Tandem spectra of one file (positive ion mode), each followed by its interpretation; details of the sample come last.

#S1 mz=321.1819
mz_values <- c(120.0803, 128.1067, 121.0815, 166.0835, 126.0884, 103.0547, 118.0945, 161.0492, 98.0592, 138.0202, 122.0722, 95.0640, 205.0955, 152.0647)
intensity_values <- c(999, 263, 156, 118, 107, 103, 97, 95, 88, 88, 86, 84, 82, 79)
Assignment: Peaks explained: 205.0955 C11H13N2O2+, 138.0202 C6H4NO3+, 128.1067 C7H14NO+, 120.0803 C8H10N+, 103.0547 C8H7+, 98.0592 C5H8NO+. Ion C17H25N2O4+, likely [M+H]+ of C17H24N2O4; structure open. RT 10.2 min.
Chance of each structure for C17H24N2O4 [M+H]+: CC(=O)NC(CC(C)C)C(=O)NC(Cc1ccccc1)C(=O)O (14%); CC(=O)NC(Cc1ccccc1)C(=O)NC(CC(C)C)C(=O)O (11%); none of these (75%)

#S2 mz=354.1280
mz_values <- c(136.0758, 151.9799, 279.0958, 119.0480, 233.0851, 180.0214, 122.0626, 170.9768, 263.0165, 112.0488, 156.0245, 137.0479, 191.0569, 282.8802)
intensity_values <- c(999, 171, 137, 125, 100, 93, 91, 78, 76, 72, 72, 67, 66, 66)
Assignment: Neutral losses: C2H5NO2 to 279.0958. Fragments with one fitting formula: 112.0488 C4H6N3O+. Formula: undetermined. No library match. RT 4.1 min.

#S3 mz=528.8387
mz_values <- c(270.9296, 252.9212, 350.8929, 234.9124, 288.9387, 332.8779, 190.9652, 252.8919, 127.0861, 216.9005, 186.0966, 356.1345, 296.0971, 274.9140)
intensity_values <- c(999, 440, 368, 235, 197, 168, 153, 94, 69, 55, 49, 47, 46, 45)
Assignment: Reads as inorganic or metal-containing ion. RT 4.9 min.

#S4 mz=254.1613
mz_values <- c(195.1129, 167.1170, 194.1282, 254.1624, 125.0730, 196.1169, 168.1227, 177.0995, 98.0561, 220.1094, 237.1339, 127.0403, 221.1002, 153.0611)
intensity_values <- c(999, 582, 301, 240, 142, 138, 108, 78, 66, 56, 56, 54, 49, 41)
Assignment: Fragments: 195.1129 C10H15N2O2+, 194.1282 C10H16N3O+, 167.1170 C9H15N2O+. [M+H]+ of C11H19N5O2; a weak lead is Verpacamide A, NC(N)=NCCCC1NC(=O)C2CCCN2C1=O or something close to it. RT 4.7 min.
Chance of each structure for C11H19N5O2 [M+H]+: Verpacamide A, NC(N)=NCCCC1NC(=O)C2CCCN2C1=O (46%); none of these (54%)

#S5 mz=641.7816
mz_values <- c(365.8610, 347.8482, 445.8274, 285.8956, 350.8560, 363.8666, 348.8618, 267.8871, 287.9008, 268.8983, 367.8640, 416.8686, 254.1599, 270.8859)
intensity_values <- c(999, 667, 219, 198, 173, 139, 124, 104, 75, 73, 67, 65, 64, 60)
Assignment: Reads as inorganic or metal-containing ion. RT 4.9 min.

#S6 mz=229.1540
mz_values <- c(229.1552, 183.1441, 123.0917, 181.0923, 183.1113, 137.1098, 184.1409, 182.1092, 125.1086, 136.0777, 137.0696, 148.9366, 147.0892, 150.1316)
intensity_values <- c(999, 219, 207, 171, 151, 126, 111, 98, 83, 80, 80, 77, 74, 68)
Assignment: Neutral losses: C2H6O to 183.1113. Fragments with one fitting formula: 125.1086 C7H13N2+. Formula: undetermined. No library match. RT 8.5 min.

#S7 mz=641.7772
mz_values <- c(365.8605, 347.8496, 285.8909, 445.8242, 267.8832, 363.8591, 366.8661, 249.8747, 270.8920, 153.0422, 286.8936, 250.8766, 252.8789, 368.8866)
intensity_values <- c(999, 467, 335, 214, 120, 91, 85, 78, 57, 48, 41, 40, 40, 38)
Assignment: Reads as inorganic or metal-containing ion. RT 4.3 min.

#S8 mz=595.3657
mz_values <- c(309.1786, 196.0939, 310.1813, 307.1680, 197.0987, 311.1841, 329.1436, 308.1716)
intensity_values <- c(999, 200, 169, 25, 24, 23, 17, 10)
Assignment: Tentative composition C28H52N4NaO8+. RT 9.9 min.

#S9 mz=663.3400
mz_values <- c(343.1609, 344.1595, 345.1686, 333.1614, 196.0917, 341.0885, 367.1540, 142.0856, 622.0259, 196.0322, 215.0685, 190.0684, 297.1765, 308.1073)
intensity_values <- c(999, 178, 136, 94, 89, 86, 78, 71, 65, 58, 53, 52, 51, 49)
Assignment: Ion C34H48N4NaO8+, likely [2M+Na]+ of C17H24N2O4; structure open. This ion alone may not settle the call. RT 10.2 min.

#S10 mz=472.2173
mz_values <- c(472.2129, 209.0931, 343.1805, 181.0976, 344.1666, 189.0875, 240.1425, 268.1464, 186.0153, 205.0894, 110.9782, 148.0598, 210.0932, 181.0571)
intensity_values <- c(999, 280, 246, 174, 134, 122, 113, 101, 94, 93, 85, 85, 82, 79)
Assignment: Formula: undetermined. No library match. RT 4.1 min.

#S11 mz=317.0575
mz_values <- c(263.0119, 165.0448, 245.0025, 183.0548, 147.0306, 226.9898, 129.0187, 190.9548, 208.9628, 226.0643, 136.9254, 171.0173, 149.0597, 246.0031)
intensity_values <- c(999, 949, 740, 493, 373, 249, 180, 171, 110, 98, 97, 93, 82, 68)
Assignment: Reads as metal adduct ion. RT 4.0 min.

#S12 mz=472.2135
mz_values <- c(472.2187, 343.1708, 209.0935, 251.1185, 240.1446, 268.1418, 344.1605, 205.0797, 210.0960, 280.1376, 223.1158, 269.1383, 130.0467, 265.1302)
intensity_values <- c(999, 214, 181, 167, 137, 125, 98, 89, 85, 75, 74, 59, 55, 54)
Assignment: Neutral losses: C5H7NO3 to 343.1708. Ranked ion formulas (unconfirmed): C22H35NO8P+, score 0.27; C17H34N3O12+, score 0.11. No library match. RT 4.2 min.

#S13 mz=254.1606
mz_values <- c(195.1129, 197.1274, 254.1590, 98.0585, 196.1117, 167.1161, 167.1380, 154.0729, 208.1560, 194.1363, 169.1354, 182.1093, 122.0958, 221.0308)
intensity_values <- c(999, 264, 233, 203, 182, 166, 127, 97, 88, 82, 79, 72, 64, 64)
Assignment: Fragments with one fitting formula: 169.1354 C9H17N2O+. Ranked ion formulas (unconfirmed): C11H20N5O2+, score 0.13. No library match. RT 7.4 min.

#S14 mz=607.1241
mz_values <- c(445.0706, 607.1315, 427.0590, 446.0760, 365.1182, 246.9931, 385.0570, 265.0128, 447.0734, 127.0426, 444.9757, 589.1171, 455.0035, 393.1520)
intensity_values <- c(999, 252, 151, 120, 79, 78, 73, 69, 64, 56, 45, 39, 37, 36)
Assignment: Neutral losses: C6H10O5 to 445.0706, C6H12O6 to 427.0590. Ranked ion formulas (unconfirmed): C22H27N2O18+, score 0.09. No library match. RT 5.6 min.

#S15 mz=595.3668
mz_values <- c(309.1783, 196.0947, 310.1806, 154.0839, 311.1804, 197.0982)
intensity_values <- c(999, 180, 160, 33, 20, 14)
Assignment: Tentative composition C28H52N4NaO8+. RT 9.8 min.

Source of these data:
Organism listed for the study: Colostethus panamansis
MS platform: maXis
This injection: extract: ethyl acetate; setting: dorsal skin; medium: R2A broth
Data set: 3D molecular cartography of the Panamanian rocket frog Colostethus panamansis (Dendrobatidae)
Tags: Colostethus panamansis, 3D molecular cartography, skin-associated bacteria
